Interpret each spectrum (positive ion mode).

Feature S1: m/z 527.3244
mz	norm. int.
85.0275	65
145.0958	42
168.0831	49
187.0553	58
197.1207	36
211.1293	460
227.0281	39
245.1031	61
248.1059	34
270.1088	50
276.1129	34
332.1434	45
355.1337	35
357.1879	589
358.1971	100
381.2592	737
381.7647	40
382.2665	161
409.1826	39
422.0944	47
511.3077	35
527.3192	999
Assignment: [M+Na]+ of C26H48O9; probably Rha-C10-C10, CCCCCCCC(CC(=O)O)OC(=O)CC(CCCCCCC)OC1OC(C)C(O)C(O)C1O or a near isomer. Likely class: Fatty Acyls. (p = 0.77). It comes off at 5.2 min.
Chance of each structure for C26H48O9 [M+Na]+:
  Rha-C10-C10, CCCCCCCC(CC(=O)O)OC(=O)CC(CCCCCCC)OC1OC(C)C(O)C(O)C1O: 0.77
  something else: 0.23

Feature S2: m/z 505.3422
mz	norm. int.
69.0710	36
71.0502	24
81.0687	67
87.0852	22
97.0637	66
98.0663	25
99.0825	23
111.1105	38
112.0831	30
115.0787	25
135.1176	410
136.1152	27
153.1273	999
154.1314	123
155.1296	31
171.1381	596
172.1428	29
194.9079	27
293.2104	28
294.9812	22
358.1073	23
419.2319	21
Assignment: [M+H]+ of C26H48O9; probably Rha-C10-C10, CCCCCCCC(CC(=O)O)OC(=O)CC(CCCCCCC)OC1OC(C)C(O)C(O)C1O or a near isomer. Likely class: Fatty Acyls. (p = 0.77). It comes off at 5.2 min.
Chance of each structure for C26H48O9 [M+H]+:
  Rha-C10-C10, CCCCCCCC(CC(=O)O)OC(=O)CC(CCCCCCC)OC1OC(C)C(O)C(O)C1O: 0.77
  something else: 0.23

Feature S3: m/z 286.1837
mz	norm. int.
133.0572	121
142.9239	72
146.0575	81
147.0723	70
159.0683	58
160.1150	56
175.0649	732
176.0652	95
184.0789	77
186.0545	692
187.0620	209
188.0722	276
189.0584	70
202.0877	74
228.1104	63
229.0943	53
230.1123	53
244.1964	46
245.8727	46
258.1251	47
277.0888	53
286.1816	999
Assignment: Reads as calcium adduct ion (CaC15H29NNa+). (p = 0.79). It comes off at 5.3 min.

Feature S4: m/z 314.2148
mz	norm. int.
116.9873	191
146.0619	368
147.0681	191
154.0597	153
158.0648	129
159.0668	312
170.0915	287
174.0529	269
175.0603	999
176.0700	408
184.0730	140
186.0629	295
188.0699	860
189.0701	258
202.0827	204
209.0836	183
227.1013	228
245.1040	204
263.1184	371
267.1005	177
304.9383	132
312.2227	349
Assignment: Ion formula probably C20H28NO2+. A better scan would help confirm this. It comes off at 5.2 min.

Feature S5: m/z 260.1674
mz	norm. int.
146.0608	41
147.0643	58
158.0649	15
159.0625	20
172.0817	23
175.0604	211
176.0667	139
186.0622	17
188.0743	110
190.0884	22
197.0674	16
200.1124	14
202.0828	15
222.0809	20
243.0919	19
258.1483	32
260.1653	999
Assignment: Ion formula probably C16H22NO2+. A better scan would help confirm this. It comes off at 5.1 min.

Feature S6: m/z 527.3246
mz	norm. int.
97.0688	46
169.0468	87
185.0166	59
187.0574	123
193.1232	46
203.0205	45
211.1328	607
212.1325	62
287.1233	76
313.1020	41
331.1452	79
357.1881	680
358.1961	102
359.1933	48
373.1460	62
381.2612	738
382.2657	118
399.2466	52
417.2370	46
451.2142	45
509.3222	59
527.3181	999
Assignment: [M+Na]+ of C26H48O9; probably Rha-C10-C10, CCCCCCCC(CC(=O)O)OC(=O)CC(CCCCCCC)OC1OC(C)C(O)C(O)C1O or a near isomer. (p = 0.77). It comes off at 5.3 min.
Chance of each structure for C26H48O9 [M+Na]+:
  Rha-C10-C10, CCCCCCCC(CC(=O)O)OC(=O)CC(CCCCCCC)OC1OC(C)C(O)C(O)C1O: 0.77
  something else: 0.23

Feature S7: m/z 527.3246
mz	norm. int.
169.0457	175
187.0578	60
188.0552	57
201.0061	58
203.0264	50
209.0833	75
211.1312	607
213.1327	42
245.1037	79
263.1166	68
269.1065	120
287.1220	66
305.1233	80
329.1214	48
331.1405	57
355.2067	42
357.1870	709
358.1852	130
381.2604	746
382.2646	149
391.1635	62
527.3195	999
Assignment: [M+Na]+ of C26H48O9; probably Rha-C10-C10, CCCCCCCC(CC(=O)O)OC(=O)CC(CCCCCCC)OC1OC(C)C(O)C(O)C1O or a near isomer. Likely class: Fatty Acyls. (p = 0.77). It comes off at 5.3 min.
Chance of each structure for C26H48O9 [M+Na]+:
  Rha-C10-C10, CCCCCCCC(CC(=O)O)OC(=O)CC(CCCCCCC)OC1OC(C)C(O)C(O)C1O: 0.77
  something else: 0.23

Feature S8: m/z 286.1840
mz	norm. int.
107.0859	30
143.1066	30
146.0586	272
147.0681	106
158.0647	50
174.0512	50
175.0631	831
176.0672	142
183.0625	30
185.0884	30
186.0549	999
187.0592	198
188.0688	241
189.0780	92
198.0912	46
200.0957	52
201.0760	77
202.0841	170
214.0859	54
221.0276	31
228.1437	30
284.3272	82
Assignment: Reads as calcium adduct ion (CaC15H29NNa+). (p = 0.79). It comes off at 5.1 min.

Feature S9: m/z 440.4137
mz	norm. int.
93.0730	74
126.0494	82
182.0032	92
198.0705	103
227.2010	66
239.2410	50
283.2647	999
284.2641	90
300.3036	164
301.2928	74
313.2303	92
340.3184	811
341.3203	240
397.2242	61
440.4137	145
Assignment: Likely formula C27H53NO3 ([M+H]+, ion C27H54NO3+). (p = 0.80). It comes off at 5.3 min.
Chance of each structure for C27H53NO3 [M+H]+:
  CCCCCCCCCCCCCCCC(=O)OCCN1C(C)(C)CC(O)CC1(C)C (in silico): 0.22
  something else: 0.78

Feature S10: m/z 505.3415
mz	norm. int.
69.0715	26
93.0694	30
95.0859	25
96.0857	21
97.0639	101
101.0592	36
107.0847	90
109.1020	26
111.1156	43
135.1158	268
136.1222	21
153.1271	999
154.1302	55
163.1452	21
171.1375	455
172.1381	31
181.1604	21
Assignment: [M+H]+ of C26H48O9; probably Rha-C10-C10, CCCCCCCC(CC(=O)O)OC(=O)CC(CCCCCCC)OC1OC(C)C(O)C(O)C1O or a near isomer. (p = 0.79). It comes off at 5.4 min.
Chance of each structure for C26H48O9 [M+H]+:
  Rha-C10-C10, CCCCCCCC(CC(=O)O)OC(=O)CC(CCCCCCC)OC1OC(C)C(O)C(O)C1O: 0.79
  something else: 0.21

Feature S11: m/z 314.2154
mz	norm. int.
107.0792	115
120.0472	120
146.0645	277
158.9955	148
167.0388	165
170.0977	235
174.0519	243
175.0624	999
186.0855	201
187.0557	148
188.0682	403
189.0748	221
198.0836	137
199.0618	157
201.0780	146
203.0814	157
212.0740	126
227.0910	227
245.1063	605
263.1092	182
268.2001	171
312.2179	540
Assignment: Ion formula probably C20H28NO2+. A better scan would help confirm this. It comes off at 5.2 min.

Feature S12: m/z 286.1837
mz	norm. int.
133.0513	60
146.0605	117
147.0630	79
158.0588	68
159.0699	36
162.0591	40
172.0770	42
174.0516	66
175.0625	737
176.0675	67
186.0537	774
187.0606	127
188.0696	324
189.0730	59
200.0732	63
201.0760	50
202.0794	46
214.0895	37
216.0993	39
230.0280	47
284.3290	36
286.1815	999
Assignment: Reads as calcium adduct ion (CaC15H29NNa+). (p = 0.79). It comes off at 5.2 min.

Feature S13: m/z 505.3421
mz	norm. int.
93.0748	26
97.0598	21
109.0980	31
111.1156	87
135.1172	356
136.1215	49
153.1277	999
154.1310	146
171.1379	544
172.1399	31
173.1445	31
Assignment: [M+H]+ of C26H48O9; probably Rha-C10-C10, CCCCCCCC(CC(=O)O)OC(=O)CC(CCCCCCC)OC1OC(C)C(O)C(O)C1O or a near isomer. Likely class: Fatty Acyls. (p = 0.79). It comes off at 5.3 min.
Chance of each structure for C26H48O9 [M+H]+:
  Rha-C10-C10, CCCCCCCC(CC(=O)O)OC(=O)CC(CCCCCCC)OC1OC(C)C(O)C(O)C1O: 0.79
  something else: 0.21

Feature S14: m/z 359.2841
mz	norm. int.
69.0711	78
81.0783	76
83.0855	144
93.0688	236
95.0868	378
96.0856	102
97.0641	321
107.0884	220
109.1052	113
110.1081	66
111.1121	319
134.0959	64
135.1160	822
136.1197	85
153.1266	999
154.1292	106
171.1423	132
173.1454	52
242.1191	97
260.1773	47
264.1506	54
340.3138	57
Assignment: Ion formula probably C20H39O5+. A better scan would help confirm this. (p = 0.71). It comes off at 5.3 min.

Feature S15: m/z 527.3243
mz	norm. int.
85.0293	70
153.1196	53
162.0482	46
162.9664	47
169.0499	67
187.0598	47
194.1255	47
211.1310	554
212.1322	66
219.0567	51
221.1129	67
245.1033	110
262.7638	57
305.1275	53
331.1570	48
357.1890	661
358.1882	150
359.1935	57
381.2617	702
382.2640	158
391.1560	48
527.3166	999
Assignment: [M+Na]+ of C26H48O9; probably Rha-C10-C10, CCCCCCCC(CC(=O)O)OC(=O)CC(CCCCCCC)OC1OC(C)C(O)C(O)C1O or a near isomer. Likely class: Fatty Acyls. (p = 0.77). It comes off at 5.1 min.
Chance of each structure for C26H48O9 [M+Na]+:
  Rha-C10-C10, CCCCCCCC(CC(=O)O)OC(=O)CC(CCCCCCC)OC1OC(C)C(O)C(O)C1O: 0.77
  something else: 0.23

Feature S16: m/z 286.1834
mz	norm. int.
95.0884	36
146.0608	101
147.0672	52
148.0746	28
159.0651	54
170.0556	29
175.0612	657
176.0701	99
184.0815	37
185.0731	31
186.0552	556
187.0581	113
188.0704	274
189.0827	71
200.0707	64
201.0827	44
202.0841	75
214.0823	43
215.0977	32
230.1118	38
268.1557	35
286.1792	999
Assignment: Reads as calcium adduct ion (CaC15H29NNa+). (p = 0.79). It comes off at 5.3 min.

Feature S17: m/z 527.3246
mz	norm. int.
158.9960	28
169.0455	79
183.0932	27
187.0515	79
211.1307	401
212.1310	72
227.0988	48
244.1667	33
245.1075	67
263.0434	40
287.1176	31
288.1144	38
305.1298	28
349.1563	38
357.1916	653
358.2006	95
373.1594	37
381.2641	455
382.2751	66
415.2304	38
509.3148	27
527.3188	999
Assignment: [M+Na]+ of C26H48O9; a weak lead is Rha-C10-C10, CCCCCCCC(CC(=O)O)OC(=O)CC(CCCCCCC)OC1OC(C)C(O)C(O)C1O or something close to it. Likely class: Fatty Acyls. A better scan would help confirm this. (p = 0.62). It comes off at 5.4 min.
Chance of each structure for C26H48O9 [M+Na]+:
  Rha-C10-C10, CCCCCCCC(CC(=O)O)OC(=O)CC(CCCCCCC)OC1OC(C)C(O)C(O)C1O: 0.62
  CCCCCCCCC(OC(=O)CC(CCCCCCC)OC1OC(C)C(O)C(O)C1O)C(=O)O: 0.03
  something else: 0.35

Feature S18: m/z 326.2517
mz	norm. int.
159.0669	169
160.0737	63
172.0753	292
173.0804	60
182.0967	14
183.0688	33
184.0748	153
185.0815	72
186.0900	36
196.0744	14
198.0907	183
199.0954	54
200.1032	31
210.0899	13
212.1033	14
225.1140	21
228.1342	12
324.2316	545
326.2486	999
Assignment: Likely formula C22H31NO ([M+H]+, ion C22H32NO+). Likely class: Quinolines and derivatives. (p = 0.93). It comes off at 5.2 min.
Chance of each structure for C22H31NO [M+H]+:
  2-[(E)-tridec-4-enyl]-1H-quinolin-4-one, CCCCCCCCC=CCCCc1cc(=O)c2ccccc2[nH]1: 0.30
  something else: 0.70

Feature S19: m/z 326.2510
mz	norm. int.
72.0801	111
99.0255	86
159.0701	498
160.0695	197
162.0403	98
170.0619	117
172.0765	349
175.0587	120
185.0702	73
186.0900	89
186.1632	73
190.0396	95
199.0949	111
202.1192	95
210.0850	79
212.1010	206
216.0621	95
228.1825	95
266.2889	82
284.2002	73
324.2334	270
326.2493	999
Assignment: Ion formula C22H32NO+; adduct and structure open. A better scan would help confirm this. It comes off at 5.3 min.

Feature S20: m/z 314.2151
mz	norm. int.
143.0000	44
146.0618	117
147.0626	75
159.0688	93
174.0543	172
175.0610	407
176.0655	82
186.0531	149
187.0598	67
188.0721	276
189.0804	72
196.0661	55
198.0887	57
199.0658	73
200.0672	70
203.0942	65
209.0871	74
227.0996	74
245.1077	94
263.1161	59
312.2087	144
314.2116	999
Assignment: Ion formula probably C20H28NO2+. A better scan would help confirm this. (p = 0.81). It comes off at 5.2 min.
Chance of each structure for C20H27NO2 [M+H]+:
  1-hydroxy-2-[(Z)-undec-4-enyl]quinolin-4-one, CCCCCCC=CCCCc1cc(=O)c2ccccc2n1O: 0.07
  1-methoxy-3-methyl-2-[(E)-non-2-enyl]quinolin-4-one, CCCCCCC=CCc1c(C)c(=O)c2ccccc2n1OC: 0.06
  something else: 0.87

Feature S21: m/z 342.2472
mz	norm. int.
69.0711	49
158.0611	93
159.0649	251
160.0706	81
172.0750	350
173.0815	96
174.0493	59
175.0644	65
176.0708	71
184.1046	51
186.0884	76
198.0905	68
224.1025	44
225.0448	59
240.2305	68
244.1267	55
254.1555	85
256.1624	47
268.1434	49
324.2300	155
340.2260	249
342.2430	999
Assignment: Ion formula probably C22H32NO2+. A better scan would help confirm this. It comes off at 5.1 min.

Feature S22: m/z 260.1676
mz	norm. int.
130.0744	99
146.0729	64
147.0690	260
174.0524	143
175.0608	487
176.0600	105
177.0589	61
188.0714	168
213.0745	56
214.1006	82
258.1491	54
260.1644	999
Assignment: Likely formula C16H21NO2 ([M+H]+, ion C16H22NO2+). (p = 0.72). It comes off at 5.3 min.
Chance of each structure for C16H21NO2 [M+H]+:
  2-heptyl-3-hydroxy-4(1H)-Quinolone, CCCCCCCc1nc2ccccc2c(O)c1O: 0.36
  something else: 0.64

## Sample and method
Source: Pseudomonas aeruginosa
MS platform: microTOF LC
Study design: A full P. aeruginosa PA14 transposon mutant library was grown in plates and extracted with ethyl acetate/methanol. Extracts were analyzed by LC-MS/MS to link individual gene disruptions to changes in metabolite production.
Strain: PA14
Genotype: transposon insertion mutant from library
Extract: ethyl acetate/methanol
Title: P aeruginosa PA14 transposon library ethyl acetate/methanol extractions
